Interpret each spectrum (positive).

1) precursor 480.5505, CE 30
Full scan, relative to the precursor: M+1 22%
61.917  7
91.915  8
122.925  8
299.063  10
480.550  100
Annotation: Likely inorganic or metal-containing ion. (p = 0.65). RT 1880 s.

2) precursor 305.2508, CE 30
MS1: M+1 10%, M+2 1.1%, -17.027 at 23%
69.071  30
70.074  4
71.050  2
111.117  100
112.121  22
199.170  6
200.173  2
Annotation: Best ion formula, uncertain: C16H34NO4+. What was isolated is the M+1 isotope of that ion. (p = 0.58). RT 1954 s.

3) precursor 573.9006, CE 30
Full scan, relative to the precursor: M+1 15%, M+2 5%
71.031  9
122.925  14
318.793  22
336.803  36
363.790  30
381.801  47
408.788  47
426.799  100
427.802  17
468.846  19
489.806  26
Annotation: Likely inorganic or metal-containing ion. (p = 0.80). RT 1979 s.

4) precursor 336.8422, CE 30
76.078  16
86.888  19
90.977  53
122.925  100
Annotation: Likely inorganic or metal-containing ion. (p = 0.65). RT 1825 s.

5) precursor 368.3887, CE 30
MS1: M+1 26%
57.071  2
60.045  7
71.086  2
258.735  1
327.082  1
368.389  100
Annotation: [M+H]+ of C24H49NO; a weak lead is N-docosylacetamide, CCCCCCCCCCCCCCCCCCCCCCNC(C)=O or something close to it. (p = 0.54). RT 1985 s.
Peak assignments: 368.389 = precursor; 71.086 = C5H11+; 60.045 = C2H6NO+; 57.071 = C4H9+
Chance of each structure for C24H49NO [M+H]+: N-docosylacetamide, CCCCCCCCCCCCCCCCCCCCCCNC(C)=O (0.54); not listed (0.46)

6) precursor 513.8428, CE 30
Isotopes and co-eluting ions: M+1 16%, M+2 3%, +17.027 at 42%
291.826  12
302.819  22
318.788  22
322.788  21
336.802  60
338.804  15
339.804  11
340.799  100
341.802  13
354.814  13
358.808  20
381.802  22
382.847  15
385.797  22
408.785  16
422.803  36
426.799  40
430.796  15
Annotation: Likely inorganic or metal-containing ion. (p = 0.80). RT 1817 s.

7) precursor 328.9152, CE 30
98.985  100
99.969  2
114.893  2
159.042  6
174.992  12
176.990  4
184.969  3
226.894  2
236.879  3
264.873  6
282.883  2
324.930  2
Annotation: Likely inorganic or metal-containing ion. (p = 0.80) The spectrum may be mixed. RT 1773 s.

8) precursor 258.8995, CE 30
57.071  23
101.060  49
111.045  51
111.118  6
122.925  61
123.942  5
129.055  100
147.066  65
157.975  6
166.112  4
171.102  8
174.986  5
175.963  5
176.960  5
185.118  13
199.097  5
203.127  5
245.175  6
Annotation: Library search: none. No formula scored well. The spectrum may be mixed. RT 1753 s.

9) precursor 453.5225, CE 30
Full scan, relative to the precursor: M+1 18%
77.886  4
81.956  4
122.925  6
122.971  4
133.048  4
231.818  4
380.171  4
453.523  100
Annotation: Likely inorganic or metal-containing ion. (p = 0.65). RT 1703 s.

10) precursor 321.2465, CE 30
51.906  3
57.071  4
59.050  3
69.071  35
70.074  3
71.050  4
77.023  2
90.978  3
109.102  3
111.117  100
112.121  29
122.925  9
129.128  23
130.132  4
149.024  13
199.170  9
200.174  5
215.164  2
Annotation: Ion C16H34NO5+, likely [M+NH4]+ of C16H30O5; structure open. What was isolated is the M+1 isotope of that ion. (p = 0.89) The spectrum may be mixed. RT 1851 s.

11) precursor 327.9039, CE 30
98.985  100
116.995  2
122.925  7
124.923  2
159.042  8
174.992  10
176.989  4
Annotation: Likely inorganic or metal-containing ion. (p = 0.80). RT 1934 s.

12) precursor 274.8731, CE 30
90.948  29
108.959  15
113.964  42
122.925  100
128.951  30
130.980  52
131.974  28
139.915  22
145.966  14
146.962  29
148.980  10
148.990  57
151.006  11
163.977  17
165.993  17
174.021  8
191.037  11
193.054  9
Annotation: Likely inorganic or metal-containing ion. (p = 0.80) The spectrum may be mixed. RT 1840 s.

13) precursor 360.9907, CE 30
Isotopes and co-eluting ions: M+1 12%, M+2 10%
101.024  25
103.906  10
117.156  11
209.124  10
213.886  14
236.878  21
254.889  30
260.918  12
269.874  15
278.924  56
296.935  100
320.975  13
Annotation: Likely inorganic or metal-containing ion. (p = 0.80). RT 1773 s.

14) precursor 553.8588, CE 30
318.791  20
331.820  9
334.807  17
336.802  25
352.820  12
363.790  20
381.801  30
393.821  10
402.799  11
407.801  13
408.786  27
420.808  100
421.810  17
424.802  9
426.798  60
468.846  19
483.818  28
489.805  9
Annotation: Likely inorganic or metal-containing ion. (p = 0.80). RT 1817 s.

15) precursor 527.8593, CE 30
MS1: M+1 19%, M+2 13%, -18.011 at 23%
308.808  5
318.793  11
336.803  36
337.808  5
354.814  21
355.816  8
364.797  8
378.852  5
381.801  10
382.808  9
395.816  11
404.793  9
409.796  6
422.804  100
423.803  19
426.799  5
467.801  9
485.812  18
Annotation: Likely inorganic or metal-containing ion. (p = 0.80). RT 1817 s.

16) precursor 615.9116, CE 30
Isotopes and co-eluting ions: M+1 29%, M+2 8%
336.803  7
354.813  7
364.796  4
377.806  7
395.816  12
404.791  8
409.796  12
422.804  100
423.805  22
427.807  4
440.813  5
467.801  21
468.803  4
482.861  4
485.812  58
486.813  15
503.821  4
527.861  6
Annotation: Likely inorganic or metal-containing ion. (p = 0.80). RT 1818 s.

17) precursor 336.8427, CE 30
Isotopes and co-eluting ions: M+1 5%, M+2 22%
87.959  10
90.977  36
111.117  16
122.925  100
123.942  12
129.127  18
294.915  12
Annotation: Likely inorganic or metal-containing ion. (p = 0.80). RT 1793 s.

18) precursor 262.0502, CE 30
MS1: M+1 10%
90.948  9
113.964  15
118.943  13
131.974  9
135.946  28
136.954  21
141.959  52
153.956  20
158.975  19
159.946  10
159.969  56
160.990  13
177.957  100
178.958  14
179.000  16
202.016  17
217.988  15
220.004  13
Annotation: Likely inorganic or metal-containing ion. (p = 0.80). RT 1700 s.

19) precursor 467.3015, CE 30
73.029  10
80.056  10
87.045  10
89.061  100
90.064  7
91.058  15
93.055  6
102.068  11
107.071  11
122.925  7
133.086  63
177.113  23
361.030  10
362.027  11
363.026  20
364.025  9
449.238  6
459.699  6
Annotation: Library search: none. No formula scored well. The spectrum may be mixed. RT 1749 s.

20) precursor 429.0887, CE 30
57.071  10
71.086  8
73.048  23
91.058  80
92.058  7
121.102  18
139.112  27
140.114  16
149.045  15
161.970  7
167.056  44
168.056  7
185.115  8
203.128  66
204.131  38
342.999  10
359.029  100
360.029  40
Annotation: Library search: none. No formula scored well. The spectrum may be mixed. RT 1755 s.

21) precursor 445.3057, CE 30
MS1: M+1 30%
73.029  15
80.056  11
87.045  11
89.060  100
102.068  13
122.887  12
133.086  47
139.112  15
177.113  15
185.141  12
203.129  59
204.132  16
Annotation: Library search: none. Candidate ion formulas, none certain: C22H47NaO5P+, score 0.35. RT 1915 s.

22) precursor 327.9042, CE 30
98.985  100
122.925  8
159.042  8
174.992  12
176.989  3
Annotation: Likely inorganic or metal-containing ion. (p = 0.80). RT 1753 s.

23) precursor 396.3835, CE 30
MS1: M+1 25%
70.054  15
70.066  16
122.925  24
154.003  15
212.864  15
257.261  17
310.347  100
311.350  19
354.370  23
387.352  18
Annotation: Best ion formula, uncertain: C25H50NO2+. RT 1972 s.

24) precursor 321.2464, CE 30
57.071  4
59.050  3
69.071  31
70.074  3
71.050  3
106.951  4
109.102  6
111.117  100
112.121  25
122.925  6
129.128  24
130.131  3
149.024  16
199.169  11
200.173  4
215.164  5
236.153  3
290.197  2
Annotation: Ion C16H34NO5+, likely [M+NH4]+ of C16H30O5; structure open. What was isolated is the M+1 isotope of that ion. (p = 0.86) The spectrum may be mixed. RT 1775 s.

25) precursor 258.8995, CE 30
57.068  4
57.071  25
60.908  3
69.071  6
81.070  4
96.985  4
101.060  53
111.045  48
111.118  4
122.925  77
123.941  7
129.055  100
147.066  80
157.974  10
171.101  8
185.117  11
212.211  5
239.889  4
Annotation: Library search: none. No formula scored well. The spectrum may be mixed. RT 1894 s.

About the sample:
Organism listed for the study: Reticulitermes speratus
MS platform: Q Exactive
Sample metadata: tissue: Queen food; organism: Reticulitermes speratus; isolate: QF_MT548
Accession: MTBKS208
